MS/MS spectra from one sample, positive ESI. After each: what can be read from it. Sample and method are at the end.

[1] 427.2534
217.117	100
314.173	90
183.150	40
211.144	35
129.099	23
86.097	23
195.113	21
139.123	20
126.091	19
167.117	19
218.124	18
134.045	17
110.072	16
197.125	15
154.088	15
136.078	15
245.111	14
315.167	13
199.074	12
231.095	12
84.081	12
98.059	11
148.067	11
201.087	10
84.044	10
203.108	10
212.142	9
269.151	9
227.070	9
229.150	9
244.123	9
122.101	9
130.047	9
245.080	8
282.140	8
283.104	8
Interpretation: Ion formula probably C20H35N4O6+. RT = 2.0 min.
Assigned peaks: m/z 84.044 C4H6NO+; m/z 84.081 C5H10N+; m/z 86.097 C5H12N+; m/z 98.059 C5H8NO+; m/z 110.072 C5H8N3+; m/z 126.091 C7H12NO+; m/z 134.045 C4H8NO4+; m/z 139.123 C8H15N2+; m/z 154.088 C8H12NO2+; m/z 167.117 C9H15N2O+; m/z 183.150 C10H19N2O+; m/z 195.113 C10H15N2O2+; m/z 197.125 C5H17N4O4+; m/z 201.087 C8H13N2O4+; m/z 203.108 C13H15O2+; m/z 211.144 C11H19N2O2+; m/z 212.142 C15H18N+; m/z 217.117 C9H17N2O4+; m/z 227.070 C14H11O3+; m/z 231.095 C9H15N2O5+ (loss of C11H20N2O); m/z 245.111 C10H17N2O5+ (loss of C10H18N2O); m/z 283.104 C11H15N4O5+ (loss of C9H20O)
Ranked candidates for C20H34N4O6 [M+H]+: CC(C)CC(N)C(=O)N1CCCC1C(=O)N1CCCC1C(=O)NC(C(=O)O)C(C)O (in silico) 0.09; CCC(C)C(N)C(=O)N1CCCC1C(=O)N1CCCC1C(=O)NC(C(=O)O)C(C)O (in silico) 0.03; other 0.88

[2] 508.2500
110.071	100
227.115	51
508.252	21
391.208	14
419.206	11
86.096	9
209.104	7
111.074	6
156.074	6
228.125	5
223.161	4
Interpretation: Likely formula C22H33N7O7 ([M+H]+, ion C22H34N7O7+). Likely class: Polypeptides. RT = 2.3 min.
Assigned peaks: m/z 86.096 C5H12N+; m/z 110.071 C5H8N3+; m/z 391.208 C18H27N6O4+ (loss of C4H7NO3); m/z 508.252 C22H34N7O7+ precursor
Ranked candidates for C22H33N7O7 [M+H]+: CC(C)CC(NC(=O)CNC(=O)C1CCC(=O)N1)C(=O)NC(Cc1cnc[nH]1)C(=O)NC(C)C(=O)O (in silico) 0.12; CCC(C)C(NC(=O)CNC(=O)C1CCC(=O)N1)C(=O)NC(Cc1cnc[nH]1)C(=O)NC(C)C(=O)O (in silico) 0.07; other 0.81

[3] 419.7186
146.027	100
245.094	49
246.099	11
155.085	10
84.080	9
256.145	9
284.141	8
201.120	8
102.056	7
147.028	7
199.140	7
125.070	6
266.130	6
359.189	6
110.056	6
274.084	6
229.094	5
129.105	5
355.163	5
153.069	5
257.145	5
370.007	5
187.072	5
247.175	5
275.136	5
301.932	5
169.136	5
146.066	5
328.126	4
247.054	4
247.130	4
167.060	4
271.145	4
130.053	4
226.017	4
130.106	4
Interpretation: Low-mass fragments fit 102.056 C4H8NO2+, 84.080 C5H10N+. No confident formula. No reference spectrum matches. RT = 2.4 min

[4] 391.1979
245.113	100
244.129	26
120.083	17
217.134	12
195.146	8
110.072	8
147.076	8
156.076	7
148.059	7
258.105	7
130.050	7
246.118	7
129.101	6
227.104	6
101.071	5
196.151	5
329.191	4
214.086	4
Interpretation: Low-mass fragments fit 101.071 C4H9N2O+. Candidate ion formulas, none certain: C19H27N4O5+ (score 0.13, explains 96%). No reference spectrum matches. RT = 2.5 min

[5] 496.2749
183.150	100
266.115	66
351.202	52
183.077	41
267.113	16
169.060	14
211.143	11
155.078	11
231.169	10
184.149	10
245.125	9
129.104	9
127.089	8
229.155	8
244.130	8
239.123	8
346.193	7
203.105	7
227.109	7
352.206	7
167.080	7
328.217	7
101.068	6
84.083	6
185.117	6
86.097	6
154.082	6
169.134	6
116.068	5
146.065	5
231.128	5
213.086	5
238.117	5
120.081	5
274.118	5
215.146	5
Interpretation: Likely formula C23H37N5O7 ([M+H]+, ion C23H38N5O7+). RT = 3.3 min.
Assigned peaks: m/z 84.083 C5H10N+; m/z 86.097 C5H12N+; m/z 120.081 C8H10N+; m/z 129.104 C6H13N2O+; m/z 154.082 C3H12N3O4+; m/z 169.060 C7H9N2O3+; m/z 169.134 C9H17N2O+; m/z 183.077 C8H11N2O3+; m/z 183.150 C10H19N2O+; m/z 185.117 C10H17O3+; m/z 211.143 C11H19N2O2+; m/z 213.086 C9H13N2O4+; m/z 227.109 C15H15O2+; m/z 229.155 C11H21N2O3+; m/z 231.169 C11H23N2O3+; m/z 239.123 C8H19N2O6+; m/z 274.118 C14H16N3O3+; m/z 328.217 C11H30N5O6+ (loss of C12H8O); m/z 346.193 C22H24N3O+ (loss of CH14N2O6)
Ranked candidates for C23H37N5O7 [M+H]+: CCC(C)C(NC(=O)C1CCCN1C(=O)CNC(=O)C1CCC(=O)N1)C(=O)NC(C(=O)O)C(C)C (in silico) 0.09; CC(C)CC(NC(=O)C1CCCN1C(=O)CNC(=O)C1CCC(=O)N1)C(=O)NC(C(=O)O)C(C)C (in silico) 0.03; other 0.88

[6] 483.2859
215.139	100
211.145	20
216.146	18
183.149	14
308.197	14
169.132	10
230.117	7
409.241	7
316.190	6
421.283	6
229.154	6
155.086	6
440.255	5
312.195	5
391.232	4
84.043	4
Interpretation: Candidate ion formulas, none certain: C28H39N2O5+ (score 0.19, explains 97%). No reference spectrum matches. RT = 3.4 min

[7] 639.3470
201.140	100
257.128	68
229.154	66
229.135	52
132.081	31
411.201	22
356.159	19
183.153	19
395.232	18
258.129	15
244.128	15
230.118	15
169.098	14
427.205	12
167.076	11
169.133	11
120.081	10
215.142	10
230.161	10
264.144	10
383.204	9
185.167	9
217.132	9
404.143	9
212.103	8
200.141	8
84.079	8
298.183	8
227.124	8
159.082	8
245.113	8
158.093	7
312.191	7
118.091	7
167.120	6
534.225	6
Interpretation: Ion formula probably C33H47N6O7+. A better scan would help confirm this. RT = 3.8 min.
Assigned peaks: m/z 120.081 C8H10N+; m/z 132.081 C9H10N+; m/z 158.093 C6H12N3O2+; m/z 159.082 C11H11O+; m/z 169.098 C8H13N2O2+; m/z 169.133 C9H17N2O+; m/z 185.167 C10H21N2O+; m/z 201.140 C13H17N2+; m/z 212.103 C9H14N3O3+; m/z 215.142 C15H19O+; m/z 229.135 C14H17N2O+; m/z 229.154 C11H21N2O3+; m/z 230.118 C14H16NO2+; m/z 230.161 C9H20N5O2+; m/z 244.128 C10H18N3O4+; m/z 257.128 C15H17N2O2+; m/z 404.143 C19H22N3O7+

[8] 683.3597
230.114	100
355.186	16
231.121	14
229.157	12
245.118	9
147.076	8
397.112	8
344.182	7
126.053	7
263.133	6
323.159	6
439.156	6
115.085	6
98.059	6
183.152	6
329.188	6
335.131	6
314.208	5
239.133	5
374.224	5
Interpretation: Low-mass fragments fit 115.085 C5H11N2O+. Candidate ion formulas, none certain: C31H51N6O11+ (score 0.10, explains 96%). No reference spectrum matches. RT = 4.3 min

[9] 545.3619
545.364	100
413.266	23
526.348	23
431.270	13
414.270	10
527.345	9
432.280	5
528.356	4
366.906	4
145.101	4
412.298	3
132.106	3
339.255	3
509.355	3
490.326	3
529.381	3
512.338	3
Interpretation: Ion formula probably C30H51NNaO6+. The selected precursor is its M+1 isotope peak. RT = 5.5 min

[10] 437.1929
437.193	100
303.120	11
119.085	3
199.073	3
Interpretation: [M+Na]+ of C24H30O6; a weak lead is Dimethyldibenzylidene sorbitol, Cc1ccc(C2OC3COC(c4ccc(C)c(C)c4)OC3C(C(O)CO)O2)cc1C or something close to it. RT = 5.9 min.
Ranked candidates for C24H30O6 [M+Na]+: Dimethyldibenzylidene sorbitol, Cc1ccc(C2OC3COC(c4ccc(C)c(C)c4)OC3C(C(O)CO)O2)cc1C 0.48; CCc1ccc(C2OC3COC(c4ccc(CC)cc4)OC3C(C(O)CO)O2)cc1 0.06; other 0.46

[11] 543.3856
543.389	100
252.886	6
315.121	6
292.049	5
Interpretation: Ion formula probably C28H56NaO8+. Another ion of the same compound would help confirm this. RT = 8.6 min

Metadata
Acquired on: maXis
Setting: bioreactor
Treatment: Leucochoic acid
Time: 24 h
Study: Bile Acid Bioreactor Samples
Accession: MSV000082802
